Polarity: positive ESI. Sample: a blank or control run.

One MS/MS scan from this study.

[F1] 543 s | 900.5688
832.5806 88
773.5152 44
650.5214 34
649.5189 245
341.3058 91 C21H41O3+
184.0741 41
146.9819 999 C2H5NaO4P+
95.0853 78 C7H11+
86.0966 526 C5H12N+
81.0701 42 C6H9+
71.0860 37
71.0734 36
67.0545 71 C5H7+
57.0703 74 C4H9+
ID: Tentative composition C49H84NNaO10P+. This ion alone may not settle the call. (p = 0.65)
